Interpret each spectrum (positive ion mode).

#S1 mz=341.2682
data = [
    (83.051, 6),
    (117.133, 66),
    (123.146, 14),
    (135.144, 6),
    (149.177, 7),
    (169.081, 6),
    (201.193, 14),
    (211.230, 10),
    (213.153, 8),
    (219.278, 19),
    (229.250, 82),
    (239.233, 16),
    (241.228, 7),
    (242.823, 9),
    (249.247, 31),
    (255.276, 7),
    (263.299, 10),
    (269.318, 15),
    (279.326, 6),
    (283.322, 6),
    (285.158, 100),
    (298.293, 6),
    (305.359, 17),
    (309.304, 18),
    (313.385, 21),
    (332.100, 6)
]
Tentative composition C20H37O4+. Another ion of the same compound would help confirm this. Some main peaks are unassigned, so the spectrum may be mixed. Eluted at 26.6 min.

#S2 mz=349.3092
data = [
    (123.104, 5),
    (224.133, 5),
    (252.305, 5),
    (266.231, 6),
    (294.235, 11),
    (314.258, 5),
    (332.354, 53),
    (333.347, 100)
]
Tentative composition C23H41O2+. This scan alone may not settle the call. Some main peaks are unassigned, so the spectrum may be mixed. Eluted at 25.6 min.

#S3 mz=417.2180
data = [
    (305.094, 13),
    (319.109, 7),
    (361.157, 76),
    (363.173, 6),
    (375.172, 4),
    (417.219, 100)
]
Losses from the precursor: C4H8 to 361.157. Tentative formulas, best first: C24H34O4P+ (score 0.80, explains 94%). The first would be C24H33O4P as [M+H]+. If C24H34O4P+: main product ions: 375.172 C21H28O4P+, 363.173 C20H28O4P+, 361.157 C20H26O4P+, 319.109 C17H20O4P+, 305.094 C16H18O4P+. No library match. Eluted at 26.2 min.

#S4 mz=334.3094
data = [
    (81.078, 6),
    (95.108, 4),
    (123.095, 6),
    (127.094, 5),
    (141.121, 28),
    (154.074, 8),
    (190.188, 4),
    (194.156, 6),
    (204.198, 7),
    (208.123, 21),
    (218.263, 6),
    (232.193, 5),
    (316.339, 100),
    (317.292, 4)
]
The ion is C22H40NO+. This scan alone may not settle the call. Some main peaks are unassigned, so the spectrum may be mixed. Eluted at 26.0 min.

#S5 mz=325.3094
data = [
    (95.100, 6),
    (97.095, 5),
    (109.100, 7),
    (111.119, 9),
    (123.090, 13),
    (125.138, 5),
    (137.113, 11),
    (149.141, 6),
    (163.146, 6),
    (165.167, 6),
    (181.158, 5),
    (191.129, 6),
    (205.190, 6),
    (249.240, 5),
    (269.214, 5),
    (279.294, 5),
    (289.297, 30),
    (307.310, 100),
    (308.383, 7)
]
The ion is C21H41O2+. This scan alone may not settle the call. Some main peaks are unassigned, so the spectrum may be mixed. Eluted at 26.2 min.

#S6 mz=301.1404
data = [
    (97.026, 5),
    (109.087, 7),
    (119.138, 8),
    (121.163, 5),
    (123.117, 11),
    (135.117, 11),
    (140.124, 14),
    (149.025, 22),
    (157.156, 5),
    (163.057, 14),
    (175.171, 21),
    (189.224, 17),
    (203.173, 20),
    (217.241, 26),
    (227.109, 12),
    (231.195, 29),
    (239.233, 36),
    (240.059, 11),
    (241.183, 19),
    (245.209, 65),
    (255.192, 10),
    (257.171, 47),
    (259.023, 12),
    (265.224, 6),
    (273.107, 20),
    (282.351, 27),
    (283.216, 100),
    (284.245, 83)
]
Low-mass fragments fit 135.117 C10H15+, 123.117 C9H15+. No confident formula. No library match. Eluted at 26.7 min.

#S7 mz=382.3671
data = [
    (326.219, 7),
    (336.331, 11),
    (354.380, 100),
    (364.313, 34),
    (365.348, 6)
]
Tentative composition C24H48NO2+. This scan alone may not settle the call. Some main peaks are unassigned, so the spectrum may be mixed. Eluted at 26.4 min.

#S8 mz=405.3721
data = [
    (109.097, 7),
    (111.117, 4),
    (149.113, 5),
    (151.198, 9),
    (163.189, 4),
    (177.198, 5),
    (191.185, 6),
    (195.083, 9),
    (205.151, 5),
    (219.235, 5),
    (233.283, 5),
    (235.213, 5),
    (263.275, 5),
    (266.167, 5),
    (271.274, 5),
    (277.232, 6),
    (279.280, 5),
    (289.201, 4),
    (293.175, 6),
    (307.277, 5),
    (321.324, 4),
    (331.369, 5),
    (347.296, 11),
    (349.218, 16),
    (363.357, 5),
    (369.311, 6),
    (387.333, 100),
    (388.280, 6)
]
Tentative composition C27H49O2+. This scan alone may not settle the call. Some main peaks are unassigned, so the spectrum may be mixed. Eluted at 26.3 min.

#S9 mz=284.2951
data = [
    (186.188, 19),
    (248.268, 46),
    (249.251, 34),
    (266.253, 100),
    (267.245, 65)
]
Tentative composition C18H38NO+. Some main peaks are unassigned, so the spectrum may be mixed. Eluted at 25.4 min.

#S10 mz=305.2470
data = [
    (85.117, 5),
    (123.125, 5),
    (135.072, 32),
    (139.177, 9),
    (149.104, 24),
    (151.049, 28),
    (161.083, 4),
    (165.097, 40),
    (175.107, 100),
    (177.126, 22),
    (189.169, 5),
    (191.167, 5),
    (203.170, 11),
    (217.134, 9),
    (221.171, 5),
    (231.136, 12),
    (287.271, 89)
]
Tentative composition C20H33O2+. This scan alone may not settle the call. Some main peaks are unassigned, so the spectrum may be mixed. Eluted at 26.1 min.

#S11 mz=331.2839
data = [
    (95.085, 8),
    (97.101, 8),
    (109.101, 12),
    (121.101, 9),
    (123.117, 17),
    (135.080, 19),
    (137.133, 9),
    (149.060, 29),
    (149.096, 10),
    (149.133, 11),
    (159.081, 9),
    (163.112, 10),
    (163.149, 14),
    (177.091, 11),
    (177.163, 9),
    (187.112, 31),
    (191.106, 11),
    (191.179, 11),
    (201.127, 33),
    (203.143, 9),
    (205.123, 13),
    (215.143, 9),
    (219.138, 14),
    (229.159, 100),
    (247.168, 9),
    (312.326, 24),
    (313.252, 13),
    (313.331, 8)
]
Likely formula C19H38O4 ([M+H]+, ion C19H39O4+). Eluted at 25.5 min.

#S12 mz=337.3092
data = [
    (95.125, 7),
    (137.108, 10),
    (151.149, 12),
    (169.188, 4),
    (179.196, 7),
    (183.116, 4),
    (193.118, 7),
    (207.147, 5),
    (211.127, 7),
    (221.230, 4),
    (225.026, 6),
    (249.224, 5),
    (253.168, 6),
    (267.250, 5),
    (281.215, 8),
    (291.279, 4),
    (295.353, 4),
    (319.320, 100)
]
The ion is C22H41O2+. This scan alone may not settle the call. Some main peaks are unassigned, so the spectrum may be mixed. Eluted at 26.3 min.

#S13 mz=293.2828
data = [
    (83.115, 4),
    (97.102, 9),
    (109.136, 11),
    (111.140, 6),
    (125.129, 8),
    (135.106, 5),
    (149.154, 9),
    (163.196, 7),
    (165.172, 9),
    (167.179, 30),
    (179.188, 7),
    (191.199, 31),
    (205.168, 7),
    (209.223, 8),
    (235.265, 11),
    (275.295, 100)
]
The ion is C20H37O+. This scan alone may not settle the call. Some main peaks are unassigned, so the spectrum may be mixed. Eluted at 25.2 min.

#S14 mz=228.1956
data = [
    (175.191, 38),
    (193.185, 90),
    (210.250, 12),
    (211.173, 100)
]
The ion is C13H26NO2+. This scan alone may not settle the call. Some main peaks are unassigned, so the spectrum may be mixed. Eluted at 25.7 min.

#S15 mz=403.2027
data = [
    (109.101, 4, "C8H13+"),
    (149.060, 4),
    (291.078, 44, "C15H16O4P+ (C8H16 lost)"),
    (300.326, 6),
    (347.140, 100, "C19H24O4P+ (C4H8 lost)"),
    (403.203, 91, "C23H32O4P+ precursor")
]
Tentative composition C23H32O4P+. Estimated probability 0.67. Eluted at 25.3 min.
Structure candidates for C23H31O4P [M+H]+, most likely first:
- 0.46 Cc1cc2c(c(C(C)(C)C)c1)OP(=O)(O)Oc1c(cc(C)cc1C(C)(C)C)C2
- 0.54 other

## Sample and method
Source: Homo sapiens
Acquired on: LTQ Orbitrap Velos
Sample metadata: treatment: icMERS-CoV infection; method: lipidomics, positive mode, HSS T3 column, LTQ Orbitrap Velos; time: 24 h; extract: MPLEx chloroform phase (lipids); material: primary human microvascular endothelial cells
Dataset: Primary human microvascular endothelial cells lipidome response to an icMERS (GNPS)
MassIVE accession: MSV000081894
